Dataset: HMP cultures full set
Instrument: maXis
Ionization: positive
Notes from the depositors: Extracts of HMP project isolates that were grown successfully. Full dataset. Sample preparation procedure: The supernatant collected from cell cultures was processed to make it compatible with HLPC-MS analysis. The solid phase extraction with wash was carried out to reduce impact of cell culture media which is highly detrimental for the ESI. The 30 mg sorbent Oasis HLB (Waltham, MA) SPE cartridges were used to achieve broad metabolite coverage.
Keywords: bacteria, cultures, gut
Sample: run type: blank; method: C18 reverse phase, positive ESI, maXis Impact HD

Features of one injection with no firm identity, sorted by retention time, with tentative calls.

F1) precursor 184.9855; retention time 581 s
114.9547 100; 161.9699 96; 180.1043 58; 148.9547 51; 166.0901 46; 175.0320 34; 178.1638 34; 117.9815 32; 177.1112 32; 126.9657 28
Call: Reads as inorganic or metal-containing ion. This scan alone may not settle the call. Confidence 0.77.

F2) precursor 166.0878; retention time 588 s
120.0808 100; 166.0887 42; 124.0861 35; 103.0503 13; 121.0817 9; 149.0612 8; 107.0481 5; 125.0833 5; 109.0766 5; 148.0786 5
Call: Likely Phenylalanine, NC(Cc1ccccc1)C(=O)O (C9H11NO2, [M+H]+). Likely class: Carboxylic acids and derivatives. Confidence 0.88.
Structure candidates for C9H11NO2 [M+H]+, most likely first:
Phenylalanine, NC(Cc1ccccc1)C(=O)O: 0.88
other: 0.12
Assigned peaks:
120.0808 C8H10N+ phenylalanine immonium
107.0481 C7H7O+ (loss of C2H5NO)

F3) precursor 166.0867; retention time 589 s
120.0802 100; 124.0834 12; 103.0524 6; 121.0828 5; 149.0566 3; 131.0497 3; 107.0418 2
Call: Likely Phenylalanine, NC(Cc1ccccc1)C(=O)O (C9H11NO2, [M+H]+). Likely class: Carboxylic acids and derivatives. This scan alone may not settle the call. Confidence 0.82.
Structure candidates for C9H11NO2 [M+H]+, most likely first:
Phenylalanine, NC(Cc1ccccc1)C(=O)O: 0.82
other: 0.18
Assigned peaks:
120.0802 C8H10N+ phenylalanine immonium

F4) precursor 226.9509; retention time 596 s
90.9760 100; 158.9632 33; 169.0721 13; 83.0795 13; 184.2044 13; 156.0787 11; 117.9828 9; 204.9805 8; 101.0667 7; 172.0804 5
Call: Probably not a sample metabolite as such: salt cluster ion, C3H3O6Na4+. Confidence 0.97.

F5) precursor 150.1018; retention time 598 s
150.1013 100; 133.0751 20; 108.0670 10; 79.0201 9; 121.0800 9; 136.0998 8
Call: Ion C8H12N3+, likely [M+H]+ of C8H11N3; structure open. Confidence 0.90.
Structure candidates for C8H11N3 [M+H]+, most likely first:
1,2,3,4-tetrahydroquinoxalin-6-amine, Nc1ccc2c(c1)NCCN2: 0.24
5,6-dihydro-1H-pyrrolo[2,3-c]pyridin-2-ylmethanamine, NCc1cc2c([nH]1)=CNCC=2: 0.06
4-methyl-1,2,3,4-tetrahydropyrido[2,3-d]pyrimidine, CC1NCNc2ncccc21: 0.05
3,5,8-triazatricyclo[5.2.2.02,6]undeca-2(6),3-diene, c1nc2c([nH]1)C1CCC2CN1: 0.04
other: 0.61
Assigned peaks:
150.1013 precursor
133.0751 C8H9N2+ (loss of NH3)
108.0670 C6H8N2+•

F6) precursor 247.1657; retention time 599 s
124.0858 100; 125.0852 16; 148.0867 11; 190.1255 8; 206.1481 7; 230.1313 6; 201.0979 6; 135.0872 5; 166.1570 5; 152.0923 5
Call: Tentative composition C12H19N6+. This scan alone may not settle the call. Confidence 0.90.
Assigned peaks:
152.0923 C6H10N5+ (loss of C6H9N)
148.0867 C8H10N3+ (loss of C4H9N3)
124.0858 C6H10N3+

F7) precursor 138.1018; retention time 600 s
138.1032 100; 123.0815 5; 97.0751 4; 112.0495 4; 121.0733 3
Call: Tentative composition C7H12N3+.
